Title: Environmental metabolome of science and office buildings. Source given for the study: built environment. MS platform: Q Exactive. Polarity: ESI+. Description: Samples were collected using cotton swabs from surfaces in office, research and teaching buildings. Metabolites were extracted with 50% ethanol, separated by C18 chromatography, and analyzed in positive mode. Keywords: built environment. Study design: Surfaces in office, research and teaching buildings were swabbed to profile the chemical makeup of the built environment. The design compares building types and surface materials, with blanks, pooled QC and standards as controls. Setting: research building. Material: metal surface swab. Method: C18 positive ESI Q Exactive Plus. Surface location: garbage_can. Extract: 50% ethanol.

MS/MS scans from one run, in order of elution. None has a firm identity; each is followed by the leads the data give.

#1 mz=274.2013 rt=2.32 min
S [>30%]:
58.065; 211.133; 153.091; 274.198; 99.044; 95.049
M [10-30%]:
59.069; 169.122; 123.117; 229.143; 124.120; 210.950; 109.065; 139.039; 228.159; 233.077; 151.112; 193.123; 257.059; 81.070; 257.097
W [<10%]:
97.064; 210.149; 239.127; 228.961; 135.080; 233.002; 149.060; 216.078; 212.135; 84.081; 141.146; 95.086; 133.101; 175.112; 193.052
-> Ion formula probably C14H28NO4+.
Annotated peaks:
  274.198: C14H28NO4+ (precursor)
  229.143: C12H21O4+ (loss of C2H7N)
  228.159: C12H22NO3+ (loss of C2H6O)
  211.133: C12H19O3+ (loss of C2H9NO)
  210.149: C12H20NO2+ (loss of C2H8O2)
  193.123: C12H17O2+ (loss of C2H11NO2)
  175.112: C12H15O+ (loss of C2H13NO3)
  169.122: C10H17O2+
  149.060: C9H9O2+
  139.039: C7H7O3+
  135.080: C9H11O+
  133.101: C10H13+
  123.117: C9H15+
  109.065: C7H9O+
  99.044: C5H7O2+
  97.064: C6H9O+
  95.086: C7H11+
  95.049: C6H7O+
  81.070: C6H9+

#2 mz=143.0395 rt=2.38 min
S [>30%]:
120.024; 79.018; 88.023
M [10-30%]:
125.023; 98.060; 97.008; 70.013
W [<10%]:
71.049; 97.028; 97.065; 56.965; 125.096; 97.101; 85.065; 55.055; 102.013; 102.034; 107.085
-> Low-mass fragments fit 98.060 C5H8NO+, 97.065 C6H9O+, 71.049 C4H7O+.

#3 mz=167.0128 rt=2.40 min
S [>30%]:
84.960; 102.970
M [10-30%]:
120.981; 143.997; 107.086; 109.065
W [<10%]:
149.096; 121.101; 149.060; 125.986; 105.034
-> Reads as inorganic or metal-containing ion.

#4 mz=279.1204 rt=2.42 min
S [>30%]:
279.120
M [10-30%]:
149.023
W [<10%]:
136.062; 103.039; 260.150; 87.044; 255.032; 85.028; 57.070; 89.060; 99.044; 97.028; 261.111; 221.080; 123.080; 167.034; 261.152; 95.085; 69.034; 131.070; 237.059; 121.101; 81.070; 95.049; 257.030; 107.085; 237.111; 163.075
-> Ion formula probably C13H20NaO5+. This scan alone may not settle the call.
Annotated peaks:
  279.120: C13H20NaO5+ (precursor)
  167.034: C8H7O4+
  163.075: C10H11O2+
  149.023: C8H5O3+
  131.070: C6H11O3+
  123.080: C8H11O+
  121.101: C9H13+
  107.085: C8H11+
  103.039: C4H7O3+
  99.044: C5H7O2+
  97.028: C5H5O2+
  95.085: C7H11+
  95.049: C6H7O+
  89.060: C4H9O2+
  87.044: C4H7O2+
  85.028: C4H5O2+
  81.070: C6H9+
  69.034: C4H5O+
  57.070: C4H9+

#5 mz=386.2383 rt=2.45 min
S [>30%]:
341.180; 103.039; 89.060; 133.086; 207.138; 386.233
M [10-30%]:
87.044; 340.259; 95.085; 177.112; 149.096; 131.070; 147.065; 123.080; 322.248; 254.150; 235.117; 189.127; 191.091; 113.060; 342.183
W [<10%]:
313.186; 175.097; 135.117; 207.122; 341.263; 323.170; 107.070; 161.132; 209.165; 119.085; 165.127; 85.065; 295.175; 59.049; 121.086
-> C16H36NO9+; most likely C16H32O9 as [M+NH4]+. No structure assigned.
Candidates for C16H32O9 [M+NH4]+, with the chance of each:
  0.15 CCOC(=O)COCCOCCOCCOCCOCCOCCO
  0.85 other
Annotated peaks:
  341.180: C14H29O9+ (loss of C2H7N)
  323.170: C14H27O8+ (loss of C2H9NO)
  313.186: C13H29O8+ (loss of C3H7NO)
  295.175: C13H27O7+ (loss of C3H9NO2)
  207.138: C13H19O2+
  207.122: C9H19O5+
  191.091: C8H15O5+
  189.127: C13H17O+
  177.112: C8H17O4+
  175.097: C8H15O4+
  165.127: C11H17O+
  161.132: C12H17+
  149.096: C10H13O+
  147.065: C6H11O4+
  135.117: C10H15+
  133.086: C6H13O3+
  131.070: C6H11O3+
  123.080: C8H11O+
  121.086: C5H13O3+
  119.085: C9H11+
  113.060: C6H9O2+
  107.070: C4H11O3+
  103.039: C4H7O3+
  95.085: C7H11+
  89.060: C4H9O2+
  87.044: C4H7O2+
  85.065: C5H9O+
  59.049: C3H7O+

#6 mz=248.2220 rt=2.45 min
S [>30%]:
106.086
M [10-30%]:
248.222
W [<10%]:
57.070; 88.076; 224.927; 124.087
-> C13H30NO3+; most likely C13H29NO3 as [M+H]+. No structure assigned. Class: Organonitrogen compounds.
Annotated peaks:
  248.222: C13H30NO3+ (precursor)
  106.086: C4H12NO2+
  88.076: C4H10NO+
  57.070: C4H9+

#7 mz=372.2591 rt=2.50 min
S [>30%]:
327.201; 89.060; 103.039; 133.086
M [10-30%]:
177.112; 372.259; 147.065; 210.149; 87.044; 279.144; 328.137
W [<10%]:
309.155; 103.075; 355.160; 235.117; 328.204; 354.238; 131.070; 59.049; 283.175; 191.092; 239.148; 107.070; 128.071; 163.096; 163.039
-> C16H38NO8+; most likely C16H34O8 as [M+NH4]+. No structure assigned.
Candidates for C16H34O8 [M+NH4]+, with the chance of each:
  0.13 CCOCCOCCOCCOCCOCCOCCOCCO
  0.87 other
Annotated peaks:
  372.259: C16H38NO8+ (precursor)
  327.201: C14H31O8+ (loss of C2H7N)
  283.175: C12H27O7+ (loss of C4H11NO)
  239.148: C10H23O6+
  191.092: C8H15O5+
  177.112: C8H17O4+
  163.096: C7H15O4+
  147.065: C6H11O4+
  133.086: C6H13O3+
  131.070: C6H11O3+
  107.070: C4H11O3+
  103.075: C5H11O2+
  103.039: C4H7O3+
  89.060: C4H9O2+
  87.044: C4H7O2+
  59.049: C3H7O+

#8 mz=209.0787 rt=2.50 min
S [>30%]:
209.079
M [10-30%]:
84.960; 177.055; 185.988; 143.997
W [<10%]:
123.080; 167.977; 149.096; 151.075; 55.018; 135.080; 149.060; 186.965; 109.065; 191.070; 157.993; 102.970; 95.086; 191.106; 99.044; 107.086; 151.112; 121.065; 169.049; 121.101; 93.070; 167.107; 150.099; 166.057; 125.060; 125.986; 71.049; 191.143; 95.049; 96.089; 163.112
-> Ion formula probably C9H14NaO4+. This spectrum alone may not be enough to confirm it.

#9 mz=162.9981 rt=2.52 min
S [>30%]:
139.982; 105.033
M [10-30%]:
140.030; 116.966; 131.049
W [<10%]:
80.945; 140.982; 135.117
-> Reads as inorganic or metal-containing ion. This scan alone may not settle the call.

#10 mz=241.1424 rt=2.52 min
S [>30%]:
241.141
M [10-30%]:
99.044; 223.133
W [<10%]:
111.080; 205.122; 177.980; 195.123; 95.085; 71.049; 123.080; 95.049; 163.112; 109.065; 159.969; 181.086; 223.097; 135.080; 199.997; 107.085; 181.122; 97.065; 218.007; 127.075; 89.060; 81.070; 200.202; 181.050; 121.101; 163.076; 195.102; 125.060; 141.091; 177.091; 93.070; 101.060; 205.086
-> Candidate ion formulas, none certain: C13H21O4+, score 0.84. If right, neutral C13H20O4, [M+H]+. Under C13H21O4+: main product ions: 223.133 C13H19O3+, 205.122 C13H17O2+, 195.102 C11H15O3+, 181.122 C11H17O2+, 181.086 C10H13O3+, 177.091 C11H13O2+, 163.112 C11H15O+, 163.076 C10H11O2+, 141.091 C8H13O2+, 135.080 C9H11O+, 127.075 C7H11O2+, 125.060 C7H9O2+, 123.080 C8H11O+, 121.101 C9H13+, 111.080 C7H11O+, 109.065 C7H9O+, 107.085 C8H11+, 101.060 C5H9O2+, 99.044 C5H7O2+, 97.065 C6H9O+, 95.085 C7H11+, 95.049 C6H7O+, 93.070 C7H9+, 89.060 C4H9O2+, 81.070 C6H9+, 71.049 C4H7O+. Mass differences fit H2O to 223.133, 2 H2O to 205.122, C2H4O2 to 181.122, C6H10O4 to 95.085.

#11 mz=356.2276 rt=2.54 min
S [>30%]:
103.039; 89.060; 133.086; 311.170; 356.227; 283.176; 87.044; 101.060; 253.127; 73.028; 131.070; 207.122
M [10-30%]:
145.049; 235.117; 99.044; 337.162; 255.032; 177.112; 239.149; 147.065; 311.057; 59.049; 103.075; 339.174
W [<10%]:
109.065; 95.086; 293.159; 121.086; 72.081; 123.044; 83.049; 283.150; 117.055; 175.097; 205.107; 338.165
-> C15H34NO8+; most likely C15H30O8 as [M+NH4]+. No structure assigned.
Annotated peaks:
  356.227: C15H34NO8+ (precursor)
  311.170: C13H27O8+ (loss of C2H7N)
  293.159: C13H25O7+ (loss of C2H9NO)
  283.176: C12H27O7+ (loss of C3H7NO)
  239.149: C10H23O6+
  207.122: C9H19O5+
  177.112: C8H17O4+
  175.097: C8H15O4+
  147.065: C6H11O4+
  145.049: C6H9O4+
  133.086: C6H13O3+
  131.070: C6H11O3+
  123.044: C7H7O2+
  121.086: C5H13O3+
  117.055: C5H9O3+
  109.065: C7H9O+
  103.075: C5H11O2+
  103.039: C4H7O3+
  101.060: C5H9O2+
  99.044: C5H7O2+
  95.086: C7H11+
  89.060: C4H9O2+
  87.044: C4H7O2+
  83.049: C5H7O+
  73.028: C3H5O2+
  59.049: C3H7O+

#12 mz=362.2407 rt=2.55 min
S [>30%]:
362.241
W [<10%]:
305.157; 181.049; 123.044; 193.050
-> Composition C18H33N3NaO3+; not identified further. Class: Lactams. This ion alone may not settle the call.
Annotated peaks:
  362.241: C18H33N3NaO3+ (precursor)
  123.044: C7H7O2+

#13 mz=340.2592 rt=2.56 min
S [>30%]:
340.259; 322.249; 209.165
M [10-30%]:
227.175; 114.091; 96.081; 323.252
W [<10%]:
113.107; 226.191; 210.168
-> Likely O=C1CCCCCNC(=O)CCCCCNC(=O)CCCCCN1 (C18H33N3O3, [M+H]+). Class: Lactams.
Candidates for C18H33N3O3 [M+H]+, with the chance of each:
  0.74 O=C1CCCCCNC(=O)CCCCCNC(=O)CCCCCN1
  0.26 other
Annotated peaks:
  340.259: C18H34N3O3+ (precursor)
  322.249: C18H32N3O2+ (loss of H2O)
  227.175: C12H23N2O2+
  226.191: C12H24N3O+
  209.165: C12H21N2O+
  114.091: C6H12NO+
  113.107: C6H13N2+
  96.081: C6H10N+

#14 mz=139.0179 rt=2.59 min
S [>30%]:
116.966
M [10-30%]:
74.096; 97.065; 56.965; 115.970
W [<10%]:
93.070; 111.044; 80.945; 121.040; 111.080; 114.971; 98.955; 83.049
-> Not annotated.

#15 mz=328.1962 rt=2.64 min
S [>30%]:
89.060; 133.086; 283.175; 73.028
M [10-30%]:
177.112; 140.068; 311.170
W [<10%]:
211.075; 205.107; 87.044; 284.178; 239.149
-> Likely O=COCCOCCOCCOCCOCCOCCO (C13H26O8, [M+NH4]+). Class: Carboxylic acids and derivatives.
Candidates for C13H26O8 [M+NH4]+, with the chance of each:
  0.74 O=COCCOCCOCCOCCOCCOCCO
  0.26 other
Annotated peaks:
  311.170: C13H27O8+ (loss of NH3)
  283.175: C12H27O7+ (loss of CH3NO)
  239.149: C10H23O6+ (loss of C3H7NO2)
  177.112: C8H17O4+ (piece *CCOCCOCCOCCO)
  133.086: C6H13O3+ (piece *CCOCCOCCO)
  89.060: C4H9O2+ (piece *CCOCCO)
  87.044: C4H7O2+
  73.028: C3H5O2+
